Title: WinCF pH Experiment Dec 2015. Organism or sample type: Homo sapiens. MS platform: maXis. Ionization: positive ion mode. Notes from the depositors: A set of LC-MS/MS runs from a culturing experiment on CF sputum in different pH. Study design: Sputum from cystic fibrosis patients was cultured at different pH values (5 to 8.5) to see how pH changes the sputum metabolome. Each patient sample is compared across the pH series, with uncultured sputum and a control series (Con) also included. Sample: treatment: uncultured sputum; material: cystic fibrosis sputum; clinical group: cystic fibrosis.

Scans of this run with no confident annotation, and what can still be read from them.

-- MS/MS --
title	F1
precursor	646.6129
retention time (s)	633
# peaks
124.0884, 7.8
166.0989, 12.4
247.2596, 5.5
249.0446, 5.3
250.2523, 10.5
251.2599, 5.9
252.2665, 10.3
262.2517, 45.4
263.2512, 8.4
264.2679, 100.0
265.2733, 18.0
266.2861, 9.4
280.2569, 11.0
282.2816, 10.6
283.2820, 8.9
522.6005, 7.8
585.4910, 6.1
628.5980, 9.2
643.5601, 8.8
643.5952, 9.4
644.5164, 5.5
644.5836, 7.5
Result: Best ion formula, uncertain: C42H80NO3+. Class: Sphingolipids.
Fragment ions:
  166.0989 C10H14O2+•
  250.2523 C17H32N+
  252.2665 C17H34N+
  262.2517 C18H32N+
  264.2679 C18H34N+
  628.5980 C42H78NO2+ (H2O lost)

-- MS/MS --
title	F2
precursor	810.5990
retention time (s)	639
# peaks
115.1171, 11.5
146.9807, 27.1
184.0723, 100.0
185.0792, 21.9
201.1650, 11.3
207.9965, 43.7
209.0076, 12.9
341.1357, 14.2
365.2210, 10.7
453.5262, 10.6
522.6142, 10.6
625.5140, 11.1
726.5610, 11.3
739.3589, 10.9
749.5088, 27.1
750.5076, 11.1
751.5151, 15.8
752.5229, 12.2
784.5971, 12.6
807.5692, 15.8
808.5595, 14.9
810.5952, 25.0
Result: Likely the lipid PC 38:4 (C46H84NO8P, [M+H]+).

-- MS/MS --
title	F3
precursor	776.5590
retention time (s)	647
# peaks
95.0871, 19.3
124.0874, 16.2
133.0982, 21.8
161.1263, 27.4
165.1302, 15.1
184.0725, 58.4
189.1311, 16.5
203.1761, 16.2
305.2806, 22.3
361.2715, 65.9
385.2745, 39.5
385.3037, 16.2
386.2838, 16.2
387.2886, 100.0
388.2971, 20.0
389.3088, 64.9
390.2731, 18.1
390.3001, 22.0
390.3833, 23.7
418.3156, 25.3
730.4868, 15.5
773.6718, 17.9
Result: Formula: undetermined. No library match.

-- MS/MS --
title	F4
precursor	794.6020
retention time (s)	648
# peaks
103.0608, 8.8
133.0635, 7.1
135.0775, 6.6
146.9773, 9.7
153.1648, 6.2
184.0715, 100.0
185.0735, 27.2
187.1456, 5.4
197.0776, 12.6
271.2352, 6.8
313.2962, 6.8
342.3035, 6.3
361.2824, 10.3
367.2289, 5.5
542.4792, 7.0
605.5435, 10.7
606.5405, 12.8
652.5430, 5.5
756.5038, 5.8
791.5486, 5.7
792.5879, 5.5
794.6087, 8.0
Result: Likely the lipid PC O-38:5 (C46H84NO7P, [M+H]+).
Fragment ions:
  133.0635 C9H9O+
  606.5405 C38H72NO4+
  652.5430 C39H75NO4P+
  794.6087 precursor

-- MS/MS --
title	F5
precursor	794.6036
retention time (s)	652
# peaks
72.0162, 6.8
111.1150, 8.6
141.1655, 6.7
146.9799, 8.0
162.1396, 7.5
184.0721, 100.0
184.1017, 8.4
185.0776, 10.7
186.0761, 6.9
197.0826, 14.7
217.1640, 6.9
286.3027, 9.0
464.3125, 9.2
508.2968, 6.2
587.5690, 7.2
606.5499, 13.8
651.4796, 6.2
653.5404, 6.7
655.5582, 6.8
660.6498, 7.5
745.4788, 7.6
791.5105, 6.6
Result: Likely the lipid PC O-38:5 (C46H84NO7P, [M+H]+).
Fragment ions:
  197.0826 C13H11NO+•
  464.3125 C23H47NO6P+

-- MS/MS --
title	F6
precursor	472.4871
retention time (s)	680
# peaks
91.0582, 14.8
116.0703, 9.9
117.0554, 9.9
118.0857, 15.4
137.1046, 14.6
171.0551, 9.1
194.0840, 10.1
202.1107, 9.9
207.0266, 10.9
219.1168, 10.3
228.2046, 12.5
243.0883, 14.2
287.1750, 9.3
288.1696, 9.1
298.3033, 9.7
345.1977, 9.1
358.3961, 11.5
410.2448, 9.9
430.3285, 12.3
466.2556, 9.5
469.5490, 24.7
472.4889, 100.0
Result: Fragments with one fitting formula: 118.0857 C5H12NO2+, 116.0703 C5H10NO2+. Formula: undetermined. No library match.

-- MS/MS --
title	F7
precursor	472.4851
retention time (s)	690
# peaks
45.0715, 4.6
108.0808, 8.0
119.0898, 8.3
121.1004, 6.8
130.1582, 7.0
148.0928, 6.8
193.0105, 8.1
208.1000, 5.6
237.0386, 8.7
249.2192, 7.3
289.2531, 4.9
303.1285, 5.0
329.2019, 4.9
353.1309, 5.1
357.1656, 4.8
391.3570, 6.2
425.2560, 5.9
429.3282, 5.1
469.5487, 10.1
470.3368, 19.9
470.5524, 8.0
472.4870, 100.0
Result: Fragments with one fitting formula: 130.1582 C8H20N+, 121.1004 C9H13+, 108.0808 C7H10N+. Formula: undetermined. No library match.

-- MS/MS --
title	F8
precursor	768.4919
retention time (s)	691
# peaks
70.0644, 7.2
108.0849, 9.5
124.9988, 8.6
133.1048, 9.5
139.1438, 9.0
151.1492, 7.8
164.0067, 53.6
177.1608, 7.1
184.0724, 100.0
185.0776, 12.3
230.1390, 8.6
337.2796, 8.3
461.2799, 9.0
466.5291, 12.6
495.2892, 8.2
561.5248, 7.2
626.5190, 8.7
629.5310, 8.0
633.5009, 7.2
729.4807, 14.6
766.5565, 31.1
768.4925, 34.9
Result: Tentatively the lipid PE 40:9 (C45H72NO8P, [M+H-H2O]+).
Fragment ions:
  70.0644 C4H8N+
  124.9988 C2H6O4P+
  230.1390 C11H20NO4+
  461.2799 C27H42O4P+
  629.5310 C44H69O2+
  729.4807 C43H70O7P+ (C2HN lost)
  768.4925 precursor
